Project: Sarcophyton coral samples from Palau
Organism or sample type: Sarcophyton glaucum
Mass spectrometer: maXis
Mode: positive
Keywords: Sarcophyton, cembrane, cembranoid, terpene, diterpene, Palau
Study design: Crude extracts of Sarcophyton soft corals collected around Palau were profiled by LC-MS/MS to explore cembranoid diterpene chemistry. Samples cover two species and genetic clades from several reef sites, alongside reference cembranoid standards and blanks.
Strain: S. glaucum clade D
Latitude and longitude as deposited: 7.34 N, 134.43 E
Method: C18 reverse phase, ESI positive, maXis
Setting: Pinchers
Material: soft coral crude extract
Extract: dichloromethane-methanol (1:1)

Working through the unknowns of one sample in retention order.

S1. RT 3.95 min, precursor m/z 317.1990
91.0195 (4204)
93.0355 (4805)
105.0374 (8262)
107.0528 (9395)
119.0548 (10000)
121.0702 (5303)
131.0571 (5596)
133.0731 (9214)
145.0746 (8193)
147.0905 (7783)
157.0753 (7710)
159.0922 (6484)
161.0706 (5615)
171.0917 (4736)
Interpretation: Small ions: 171.0917 C11H11N2+. Formula: undetermined. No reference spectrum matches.

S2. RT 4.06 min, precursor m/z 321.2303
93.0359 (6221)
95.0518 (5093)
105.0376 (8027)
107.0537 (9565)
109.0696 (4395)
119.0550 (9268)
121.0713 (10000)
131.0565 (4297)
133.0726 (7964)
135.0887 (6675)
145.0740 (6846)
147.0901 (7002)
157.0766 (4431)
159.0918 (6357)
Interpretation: Small ions: 157.0766 C10H9N2+. Formula: undetermined. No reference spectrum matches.

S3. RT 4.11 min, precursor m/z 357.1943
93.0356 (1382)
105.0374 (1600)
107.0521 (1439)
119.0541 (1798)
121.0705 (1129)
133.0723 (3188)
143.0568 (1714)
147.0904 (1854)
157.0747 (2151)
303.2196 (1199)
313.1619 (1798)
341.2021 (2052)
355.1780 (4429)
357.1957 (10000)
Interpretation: Formula: undetermined. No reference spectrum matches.

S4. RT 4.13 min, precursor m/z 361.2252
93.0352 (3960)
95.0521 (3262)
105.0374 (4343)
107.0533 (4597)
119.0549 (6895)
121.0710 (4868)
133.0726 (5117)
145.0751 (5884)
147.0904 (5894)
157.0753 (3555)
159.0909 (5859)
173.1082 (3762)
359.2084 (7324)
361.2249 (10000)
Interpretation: Formula: undetermined. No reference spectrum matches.

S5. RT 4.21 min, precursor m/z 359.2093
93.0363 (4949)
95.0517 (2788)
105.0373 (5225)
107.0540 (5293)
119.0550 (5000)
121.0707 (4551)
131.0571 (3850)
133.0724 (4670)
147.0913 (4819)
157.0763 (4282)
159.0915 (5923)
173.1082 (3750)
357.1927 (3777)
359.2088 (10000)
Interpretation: Small ions: 157.0763 C10H9N2+. Formula: undetermined. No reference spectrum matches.

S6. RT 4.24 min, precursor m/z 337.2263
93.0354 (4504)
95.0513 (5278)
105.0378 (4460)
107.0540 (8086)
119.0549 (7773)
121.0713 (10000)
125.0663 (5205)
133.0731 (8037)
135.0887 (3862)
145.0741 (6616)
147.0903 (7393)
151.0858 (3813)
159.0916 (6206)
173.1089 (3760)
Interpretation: Formula: undetermined. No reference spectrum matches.

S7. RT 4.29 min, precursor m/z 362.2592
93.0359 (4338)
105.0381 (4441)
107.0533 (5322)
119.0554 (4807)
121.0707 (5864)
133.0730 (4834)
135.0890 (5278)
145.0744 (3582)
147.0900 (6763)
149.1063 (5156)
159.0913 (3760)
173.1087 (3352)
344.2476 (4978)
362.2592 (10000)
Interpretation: Losses from the precursor: H2O to 344.2476. Formula: undetermined. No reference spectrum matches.

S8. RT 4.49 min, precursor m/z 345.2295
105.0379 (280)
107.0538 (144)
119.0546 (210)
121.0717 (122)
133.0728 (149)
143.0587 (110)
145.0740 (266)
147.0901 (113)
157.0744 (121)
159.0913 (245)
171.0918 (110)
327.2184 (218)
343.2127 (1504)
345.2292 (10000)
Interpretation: Losses from the precursor: H2O to 327.2184. Formula candidates: C19H29N4O2+, score 0.74. Top candidate: [M+H]+ of C19H28N4O2. If C19H29N4O2+: peaks explained: 327.2184 C19H27N4O+, 171.0918 C11H11N2+. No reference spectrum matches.

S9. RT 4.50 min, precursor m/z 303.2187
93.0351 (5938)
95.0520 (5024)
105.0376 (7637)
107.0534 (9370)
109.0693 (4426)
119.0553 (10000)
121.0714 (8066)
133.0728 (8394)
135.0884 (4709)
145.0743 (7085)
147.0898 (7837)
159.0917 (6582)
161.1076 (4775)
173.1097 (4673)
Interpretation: Formula: undetermined. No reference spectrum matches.

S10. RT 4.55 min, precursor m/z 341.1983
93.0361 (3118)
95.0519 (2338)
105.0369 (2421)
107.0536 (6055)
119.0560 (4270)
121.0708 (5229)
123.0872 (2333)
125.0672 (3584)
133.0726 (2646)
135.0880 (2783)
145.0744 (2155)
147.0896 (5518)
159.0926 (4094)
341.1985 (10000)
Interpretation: Formula: undetermined. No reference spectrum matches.

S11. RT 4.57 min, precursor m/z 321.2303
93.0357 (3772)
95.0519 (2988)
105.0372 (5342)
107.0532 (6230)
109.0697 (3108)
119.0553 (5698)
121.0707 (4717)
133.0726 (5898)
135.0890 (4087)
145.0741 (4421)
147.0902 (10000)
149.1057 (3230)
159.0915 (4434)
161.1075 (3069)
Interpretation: Formula: undetermined. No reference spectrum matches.

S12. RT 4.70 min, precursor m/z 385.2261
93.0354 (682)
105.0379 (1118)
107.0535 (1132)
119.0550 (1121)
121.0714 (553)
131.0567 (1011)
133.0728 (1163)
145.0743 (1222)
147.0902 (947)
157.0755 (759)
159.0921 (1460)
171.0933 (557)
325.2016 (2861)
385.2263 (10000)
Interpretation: Small ions: 157.0755 C10H9N2+. Formula: undetermined. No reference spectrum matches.

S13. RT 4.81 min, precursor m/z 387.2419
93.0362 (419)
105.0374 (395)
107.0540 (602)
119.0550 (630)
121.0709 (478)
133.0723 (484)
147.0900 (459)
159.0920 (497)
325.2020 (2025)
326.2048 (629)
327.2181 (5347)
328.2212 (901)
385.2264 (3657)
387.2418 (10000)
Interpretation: Formula: undetermined. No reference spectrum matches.

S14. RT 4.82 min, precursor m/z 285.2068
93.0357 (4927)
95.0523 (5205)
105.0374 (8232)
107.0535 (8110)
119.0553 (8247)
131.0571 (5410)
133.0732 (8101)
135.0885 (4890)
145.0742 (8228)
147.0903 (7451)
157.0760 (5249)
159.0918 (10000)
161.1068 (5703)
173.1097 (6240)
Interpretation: Small ions: 157.0760 C10H9N2+. Formula: undetermined. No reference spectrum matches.

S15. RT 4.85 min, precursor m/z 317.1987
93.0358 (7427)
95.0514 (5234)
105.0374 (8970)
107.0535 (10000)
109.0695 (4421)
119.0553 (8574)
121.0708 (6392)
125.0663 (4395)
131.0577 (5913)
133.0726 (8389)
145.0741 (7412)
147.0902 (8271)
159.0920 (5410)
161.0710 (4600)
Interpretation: Formula: undetermined. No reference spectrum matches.
